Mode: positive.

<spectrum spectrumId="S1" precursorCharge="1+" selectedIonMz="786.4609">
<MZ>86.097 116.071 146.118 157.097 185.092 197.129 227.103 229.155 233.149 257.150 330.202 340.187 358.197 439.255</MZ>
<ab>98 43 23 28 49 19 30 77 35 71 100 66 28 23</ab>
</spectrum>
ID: By mass alone: 157.097 C7H13N2O2+, 146.118 C7H16NO2+, 116.071 C5H10NO2+, 86.097 C5H12N+. Formula: undetermined. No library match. Observed at 5.7 min.

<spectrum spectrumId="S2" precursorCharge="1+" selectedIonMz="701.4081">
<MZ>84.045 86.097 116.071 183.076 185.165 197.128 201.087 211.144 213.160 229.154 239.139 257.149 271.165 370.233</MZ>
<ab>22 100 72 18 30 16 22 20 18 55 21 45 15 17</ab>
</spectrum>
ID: By mass alone: 116.071 C5H10NO2+, 86.097 C5H12N+, 84.045 C4H6NO+. Formula: undetermined. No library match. Observed at 5.8 min.

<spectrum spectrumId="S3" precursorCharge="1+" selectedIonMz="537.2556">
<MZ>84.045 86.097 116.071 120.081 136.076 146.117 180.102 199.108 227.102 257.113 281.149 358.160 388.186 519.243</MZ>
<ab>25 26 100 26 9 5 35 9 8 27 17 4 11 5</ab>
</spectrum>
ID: By mass alone: 136.076 C8H10NO+, 120.081 C8H10N+, 116.071 C5H10NO2+, 86.097 C5H12N+, 84.045 C4H6NO+. Tentative formulas, best first: C25H37N4O9+ 0.19. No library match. Observed at 5.8 min.

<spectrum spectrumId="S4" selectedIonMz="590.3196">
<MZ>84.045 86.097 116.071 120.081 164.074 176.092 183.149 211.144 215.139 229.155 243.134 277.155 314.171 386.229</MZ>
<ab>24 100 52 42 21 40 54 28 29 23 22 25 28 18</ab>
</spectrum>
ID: By mass alone: 120.081 C8H10N+, 116.071 C5H10NO2+, 86.097 C5H12N+, 84.045 C4H6NO+. Formula: undetermined. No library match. Observed at 5.8 min.

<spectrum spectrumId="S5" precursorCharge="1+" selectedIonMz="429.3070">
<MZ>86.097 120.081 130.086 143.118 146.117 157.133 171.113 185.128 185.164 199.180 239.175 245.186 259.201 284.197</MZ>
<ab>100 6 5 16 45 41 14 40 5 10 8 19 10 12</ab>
<ion>"C5H12N+" "C8H10N+" "C6H12NO2+" "C7H15N2O+" "C7H16NO2+" "C8H17N2O+" "C8H15N2O2+" "C9H17N2O2+" "" "C11H23N2O+" "C13H23N2O2+" "C12H25N2O3+" "C13H27N2O3+" "C14H26N3O3+"</ion>
</spectrum>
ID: Ion C21H41N4O5+, likely [M+H]+ of C21H40N4O5; structure open. Observed at 5.9 min.

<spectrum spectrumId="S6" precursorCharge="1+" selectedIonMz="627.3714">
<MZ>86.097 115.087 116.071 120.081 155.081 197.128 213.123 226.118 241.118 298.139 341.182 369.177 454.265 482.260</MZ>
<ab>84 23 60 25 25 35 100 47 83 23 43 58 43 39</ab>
<ion>"C5H12N+" "C5H11N2O+" "C5H10NO2+" "C8H10N+" "C7H11N2O2+" "C10H17N2O2+" "C10H17N2O3+" "C10H16N3O3+" "C11H17N2O4+" "C13H20N3O5+" "" "C16H25N4O6+" "C21H36N5O6+" "C22H36N5O7+"</ion>
</spectrum>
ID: Best ion formula, uncertain: C29H51N6O9+. The call may need more than this one scan. Observed at 5.9 min.
Structure candidates for C29H50N6O9 [M+H]+, most likely first: CCC(C)C(NC(=O)C1CCCN1C(=O)C(N)C(C)C)C(=O)NC(C(=O)N1CCCC1C(=O)NC(C(=O)O)C(C)O)C(C)O, p=0.16; not listed, p=0.84

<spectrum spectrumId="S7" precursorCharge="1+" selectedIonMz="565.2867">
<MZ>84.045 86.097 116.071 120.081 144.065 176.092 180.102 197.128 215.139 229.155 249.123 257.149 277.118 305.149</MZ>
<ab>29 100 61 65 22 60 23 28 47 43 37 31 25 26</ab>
<ion>"C4H6NO+" "C5H12N+" "C5H10NO2+" "C8H10N+" "C6H10NO3+" "C7H14NO4+" "C10H14NO2+" "C10H17N2O2+" "C10H19N2O3+" "C11H21N2O3+" "C13H17N2O3+" "C12H21N2O4+" "C14H17N2O4+" "C16H21N2O4+"</ion>
</spectrum>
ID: Ion C27H41N4O9+, likely [M+H]+ of C27H40N4O9; structure open. Observed at 5.9 min.

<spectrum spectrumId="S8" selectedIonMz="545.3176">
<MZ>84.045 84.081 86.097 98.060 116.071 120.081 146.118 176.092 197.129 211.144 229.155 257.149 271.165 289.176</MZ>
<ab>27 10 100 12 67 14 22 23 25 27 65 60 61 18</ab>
<ion>"C4H6NO+" "C5H10N+" "C5H12N+" "C5H8NO+" "C5H10NO2+" "C8H10N+" "C7H16NO2+" "C7H14NO4+" "C10H17N2O2+" "C11H19N2O2+" "C11H21N2O3+" "C12H21N2O4+" "C13H23N2O4+" "C13H25N2O5+"</ion>
</spectrum>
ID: Ion C25H45N4O9+, likely [M+H]+ of C25H44N4O9; structure open. A better scan would help confirm this. Observed at 5.9 min.

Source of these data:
Source given for the study: environmental samples
Acquired on: Q Exactive
Run details: method: IODA acquisition, positive mode; material: seawater dissolved organic matter
Title: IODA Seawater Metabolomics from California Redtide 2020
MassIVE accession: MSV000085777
